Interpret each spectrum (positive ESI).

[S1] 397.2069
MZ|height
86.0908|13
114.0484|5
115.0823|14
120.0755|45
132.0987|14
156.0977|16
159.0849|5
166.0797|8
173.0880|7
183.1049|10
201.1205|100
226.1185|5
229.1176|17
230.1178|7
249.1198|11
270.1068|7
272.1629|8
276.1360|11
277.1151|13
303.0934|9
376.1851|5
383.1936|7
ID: Tentative composition C18H29N4O6+. This scan alone may not settle the call. Some main peaks are unassigned, so the spectrum may be mixed. Retention 4.0 min.

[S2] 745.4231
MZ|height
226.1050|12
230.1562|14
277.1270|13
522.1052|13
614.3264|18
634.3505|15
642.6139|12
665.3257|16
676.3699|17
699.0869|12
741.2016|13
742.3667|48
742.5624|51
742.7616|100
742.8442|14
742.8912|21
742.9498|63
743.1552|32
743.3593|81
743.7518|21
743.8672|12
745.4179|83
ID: The ion is C36H57N8O9+. This scan alone may not settle the call. Some main peaks are unassigned, so the spectrum may be mixed. Retention 4.2 min.

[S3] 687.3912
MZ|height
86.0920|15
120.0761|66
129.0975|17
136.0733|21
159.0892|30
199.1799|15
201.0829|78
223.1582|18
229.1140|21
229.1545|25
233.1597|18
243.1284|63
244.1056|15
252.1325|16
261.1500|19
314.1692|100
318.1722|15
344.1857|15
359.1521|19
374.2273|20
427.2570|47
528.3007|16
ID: C31H55N6O11+; most likely C31H54N6O11 as [M+H]+. No structure assigned. This scan alone may not settle the call. Confidence 0.90. Retention 4.0 min.
Peak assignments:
  427.2570: C20H35N4O6+
  374.2273: C17H32N3O6+
  318.1722: C19H20N5+
  314.1692: C14H24N3O5+
  252.1325: C12H18N3O3+
  243.1284: C6H19N4O6+
  233.1597: C9H21N4O3+
  229.1545: C11H21N2O3+
  229.1140: C5H17N4O6+
  199.1799: C11H23N2O+
  120.0761: C3H10N3O2+

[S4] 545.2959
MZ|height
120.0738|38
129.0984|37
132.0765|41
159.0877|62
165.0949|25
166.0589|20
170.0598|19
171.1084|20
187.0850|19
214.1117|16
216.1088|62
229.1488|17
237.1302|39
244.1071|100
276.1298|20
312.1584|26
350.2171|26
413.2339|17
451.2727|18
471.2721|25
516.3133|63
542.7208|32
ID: Tentative composition C28H41N4O7+. Another ion of the same compound would help confirm this. Confidence 0.57. Retention 3.9 min.
Peak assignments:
  451.2727: C26H35N4O3+ (C2H6O4 lost)
  350.2171: C16H32NO7+
  312.1584: C19H22NO3+
  244.1071: C13H14N3O2+
  187.0850: C11H11N2O+
  170.0598: C11H8NO+
  159.0877: C5H11N4O2+
  132.0765: C4H10N3O2+

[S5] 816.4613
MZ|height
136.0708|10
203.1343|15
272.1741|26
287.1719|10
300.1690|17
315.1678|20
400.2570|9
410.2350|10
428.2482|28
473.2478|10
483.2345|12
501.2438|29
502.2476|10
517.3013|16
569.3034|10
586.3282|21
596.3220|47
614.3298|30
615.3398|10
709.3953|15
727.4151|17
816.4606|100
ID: Tentative composition C39H62N9O10+. Confidence 0.52. Retention 4.1 min.
Peak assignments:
  816.4606: precursor
  727.4151: C36H55N8O8+ (C3H7NO2 lost)
  272.1741: C16H22N3O+
  136.0708: C3H10N3O3+

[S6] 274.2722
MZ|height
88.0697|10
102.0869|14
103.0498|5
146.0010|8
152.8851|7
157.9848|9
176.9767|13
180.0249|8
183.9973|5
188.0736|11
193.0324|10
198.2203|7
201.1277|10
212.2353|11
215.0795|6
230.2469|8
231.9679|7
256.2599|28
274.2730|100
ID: The ion is C16H36NO2+. This scan alone may not settle the call. Retention 5.6 min.

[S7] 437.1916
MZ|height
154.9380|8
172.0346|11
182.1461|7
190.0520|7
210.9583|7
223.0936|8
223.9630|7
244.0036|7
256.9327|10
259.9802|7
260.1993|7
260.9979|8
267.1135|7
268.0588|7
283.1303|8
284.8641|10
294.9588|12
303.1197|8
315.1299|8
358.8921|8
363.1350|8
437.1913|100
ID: Tentative composition C24H30NaO6+. This scan alone may not settle the call. Retention 6.0 min.

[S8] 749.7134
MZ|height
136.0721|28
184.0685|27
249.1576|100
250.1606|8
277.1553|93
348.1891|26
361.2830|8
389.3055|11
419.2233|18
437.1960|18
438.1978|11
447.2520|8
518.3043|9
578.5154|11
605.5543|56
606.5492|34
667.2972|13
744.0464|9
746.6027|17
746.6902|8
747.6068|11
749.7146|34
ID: Candidate ion formulas, none certain: C47H93N2O4+ (60% of fragment height). Assuming C47H93N2O4+: peaks explained: 606.5492 C38H72NO4+, 578.5154 C36H68NO4+, 389.3055 C25H41O3+, 361.2830 C22H37N2O2+, 249.1576 C14H21N2O2+. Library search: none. Retention 6.2 min.

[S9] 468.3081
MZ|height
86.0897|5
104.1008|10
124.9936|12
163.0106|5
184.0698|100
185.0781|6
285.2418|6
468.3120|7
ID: Tentative composition C22H47NO7P+. Retention 6.1 min.

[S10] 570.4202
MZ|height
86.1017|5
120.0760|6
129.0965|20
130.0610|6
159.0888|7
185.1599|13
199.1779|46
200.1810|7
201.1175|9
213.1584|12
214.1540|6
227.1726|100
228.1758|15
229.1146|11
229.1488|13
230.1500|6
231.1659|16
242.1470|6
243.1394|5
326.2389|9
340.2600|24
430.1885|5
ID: Tentative composition C29H56N5O6+. This scan alone may not settle the call. Confidence 0.80. Retention 4.4 min.
Peak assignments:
  340.2600: C18H34N3O3+
  326.2389: C12H32N5O5+
  243.1394: C16H19O2+
  229.1146: C5H17N4O6+
  214.1540: C10H20N3O2+
  213.1584: C11H21N2O2+
  130.0610: C4H8N3O2+
  120.0760: C3H10N3O2+
Possible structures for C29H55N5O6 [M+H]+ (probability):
  CC(C)CC(N)C(=O)NC(C(=O)NC(CC(C)C)C(=O)NC(CC(C)C)C(=O)NC(CC(C)C)C(=O)O)C(C)C 9%
  CCC(C)C(N)C(=O)NC(C(=O)NC(C(=O)NC(C(=O)NC(C(=O)O)C(C)C)C(C)CC)C(C)CC)C(C)CC 5%
  CCC(C)C(N)C(=O)NC(C(=O)NC(C(=O)NC(C(=O)NC(C(=O)O)C(C)CC)C(C)CC)C(C)CC)C(C)C 4%
  CCC(C)C(NC(=O)C(N)CC(C)C)C(=O)NC(C(=O)NC(C(=O)NC(C(=O)O)C(C)C)C(C)CC)C(C)CC (in silico) 3%
  none of these 79%

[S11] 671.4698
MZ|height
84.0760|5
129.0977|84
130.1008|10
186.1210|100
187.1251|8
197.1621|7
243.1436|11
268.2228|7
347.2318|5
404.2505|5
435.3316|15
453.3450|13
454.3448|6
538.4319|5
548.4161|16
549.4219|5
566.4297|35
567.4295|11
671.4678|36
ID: C33H63N6O8+; most likely C33H62N6O8 as [M+H]+. No structure assigned. Confidence 0.81. Retention 5.9 min.
Peak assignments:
  671.4678: precursor
  567.4295: C27H59N4O8+
  566.4297: C30H56N5O5+
  454.3448: C21H48N3O7+
  404.2505: C17H34N5O6+
  347.2318: C20H31N2O3+
  243.1436: C10H19N4O3+

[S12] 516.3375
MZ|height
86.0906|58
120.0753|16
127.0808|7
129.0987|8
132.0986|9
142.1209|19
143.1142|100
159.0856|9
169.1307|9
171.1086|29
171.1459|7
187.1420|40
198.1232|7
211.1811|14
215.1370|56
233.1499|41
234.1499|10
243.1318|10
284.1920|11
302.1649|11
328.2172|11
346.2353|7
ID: C24H46N5O7+; most likely C24H45N5O7 as [M+H]+. No structure assigned. Class: Carboxylic acids and derivatives. Confidence 0.94. Retention 4.0 min.
Peak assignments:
  328.2172: C11H30N5O6+
  302.1649: C8H24N5O7+
  284.1920: C9H26N5O5+
  234.1499: C14H20NO2+
  233.1499: C10H21N2O4+
  211.1811: C12H23N2O+
  198.1232: C9H16N3O2+
  120.0753: C3H10N3O2+

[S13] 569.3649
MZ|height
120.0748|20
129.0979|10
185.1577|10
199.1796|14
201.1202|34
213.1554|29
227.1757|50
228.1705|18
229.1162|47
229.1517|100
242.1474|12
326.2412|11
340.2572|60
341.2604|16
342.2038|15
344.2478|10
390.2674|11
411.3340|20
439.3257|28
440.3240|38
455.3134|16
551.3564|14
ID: Tentative composition C27H49N6O7+. This scan alone may not settle the call. Confidence 0.76. Retention 4.5 min.
Peak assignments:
  551.3564: C27H47N6O6+ (H2O lost)
  440.3240: C22H42N5O4+
  411.3340: C22H43N4O3+
  342.2038: C16H28N3O5+
  228.1705: C11H22N3O2+
  227.1757: C12H23N2O2+
  199.1796: C11H23N2O+

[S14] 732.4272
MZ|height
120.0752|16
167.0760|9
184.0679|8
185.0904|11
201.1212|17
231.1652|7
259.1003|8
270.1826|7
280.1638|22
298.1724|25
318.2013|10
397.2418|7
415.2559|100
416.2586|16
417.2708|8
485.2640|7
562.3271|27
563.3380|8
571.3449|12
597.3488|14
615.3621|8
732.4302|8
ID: C36H58N7O9+; most likely C36H57N7O9 as [M+H]+. No structure assigned. This scan alone may not settle the call. Confidence 0.84. Retention 4.1 min.
Peak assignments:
  732.4302: precursor
  485.2640: C27H37N2O6+
  298.1724: C9H24N5O6+
  280.1638: C14H22N3O3+

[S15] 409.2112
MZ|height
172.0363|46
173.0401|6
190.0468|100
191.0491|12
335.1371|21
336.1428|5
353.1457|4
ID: Tentative composition C24H29N2O4+. This scan alone may not settle the call. Some main peaks are unassigned, so the spectrum may be mixed. Retention 5.6 min.

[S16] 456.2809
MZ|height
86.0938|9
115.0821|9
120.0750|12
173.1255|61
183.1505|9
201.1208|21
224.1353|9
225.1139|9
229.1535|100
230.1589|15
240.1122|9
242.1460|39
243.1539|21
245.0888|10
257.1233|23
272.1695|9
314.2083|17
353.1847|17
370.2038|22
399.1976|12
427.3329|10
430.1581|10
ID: Tentative composition C21H38N5O6+. The call may need more than this one scan. Confidence 0.56. Retention 4.3 min.
Peak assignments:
  272.1695: C11H22N5O3+
  257.1233: C10H17N4O4+
  242.1460: C6H20N5O5+
  240.1122: C14H14N3O+
  229.1535: C11H21N2O3+
  225.1139: C13H13N4+
  224.1353: C6H18N5O4+
  120.0750: C3H10N3O2+

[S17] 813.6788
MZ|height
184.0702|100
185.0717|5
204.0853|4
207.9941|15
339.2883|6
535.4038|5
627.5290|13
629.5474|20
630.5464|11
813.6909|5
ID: The ion is C47H94N2O6P+. Retention 6.2 min.

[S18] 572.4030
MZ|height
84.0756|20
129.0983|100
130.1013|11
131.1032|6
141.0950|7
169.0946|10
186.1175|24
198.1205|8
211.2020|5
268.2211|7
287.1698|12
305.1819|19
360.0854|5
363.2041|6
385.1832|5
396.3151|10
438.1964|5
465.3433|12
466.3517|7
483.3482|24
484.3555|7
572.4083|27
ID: The ion is C28H54N5O7+. This scan alone may not settle the call. Retention 5.7 min.

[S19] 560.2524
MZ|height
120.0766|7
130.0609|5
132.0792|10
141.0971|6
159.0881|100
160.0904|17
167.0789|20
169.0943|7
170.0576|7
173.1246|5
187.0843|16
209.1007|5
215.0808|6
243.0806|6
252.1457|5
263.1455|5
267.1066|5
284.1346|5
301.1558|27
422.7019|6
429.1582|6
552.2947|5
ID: C27H38N5O6S+; most likely C27H37N5O6S as [M+H]+. No structure assigned. This scan alone may not settle the call. Confidence 0.72. Retention 4.5 min.
Peak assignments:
  284.1346: C11H18N5O4+
  263.1455: C16H23OS+
  170.0576: C3H12N3O3S+
  159.0881: C5H11N4O2+
  132.0792: C9H10N+
  130.0609: C4H8N3O2+
  120.0766: C3H10N3O2+

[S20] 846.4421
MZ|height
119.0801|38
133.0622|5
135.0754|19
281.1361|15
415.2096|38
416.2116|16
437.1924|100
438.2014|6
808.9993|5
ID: Tentatively Austinoneol, C=C1C2(C)CC3=C(C)C4(C=CC(=O)OC4(C)C)CCC3(C)C1(C(=O)OC)C(=O)C2O or a related isomer (C24H30O6, [2M+NH4]+). Another ion of the same compound would help confirm this. Confidence 0.54. Retention 6.0 min.
Peak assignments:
  415.2096: C24H31O6+
  281.1361: C15H21O5+

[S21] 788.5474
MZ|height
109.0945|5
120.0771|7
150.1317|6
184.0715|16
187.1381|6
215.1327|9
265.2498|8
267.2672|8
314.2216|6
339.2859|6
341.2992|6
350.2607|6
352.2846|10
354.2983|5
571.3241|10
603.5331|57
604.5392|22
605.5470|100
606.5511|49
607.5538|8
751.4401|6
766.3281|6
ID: A weak lead: PS 36:2, C42H78NO10P, [M+H]+. This scan alone may not settle the call. Confidence 0.56. Retention 5.5 min.
Peak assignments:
  605.5470: C39H73O4+
  603.5331: C39H71O4+
  354.2983: C21H40NO3+
  352.2846: C21H38NO3+
  339.2859: C21H39O3+
  267.2672: C18H35O+
  265.2498: C18H33O+

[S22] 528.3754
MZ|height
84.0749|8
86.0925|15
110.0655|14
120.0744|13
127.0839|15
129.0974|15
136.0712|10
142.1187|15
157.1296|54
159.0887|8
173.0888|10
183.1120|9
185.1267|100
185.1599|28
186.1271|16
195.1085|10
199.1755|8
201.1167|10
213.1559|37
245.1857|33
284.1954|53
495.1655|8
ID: Tentative composition C26H50N5O6+. This scan alone may not settle the call. Confidence 0.71. Retention 4.2 min.
Peak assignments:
  284.1954: C14H26N3O3+
  245.1857: C12H25N2O3+
  195.1085: C5H15N4O4+
  183.1120: C9H15N2O2+
  136.0712: C3H10N3O3+

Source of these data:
Species: Homo sapiens
Acquired on: maXis
Method: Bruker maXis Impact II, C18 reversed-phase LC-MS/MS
Clinical group: cystic fibrosis
Extract: ethyl acetate and methanol
Material: sputum
Project: Longitudinal CF Sputum Samples
Tags: Cystic Fibrosis
Repository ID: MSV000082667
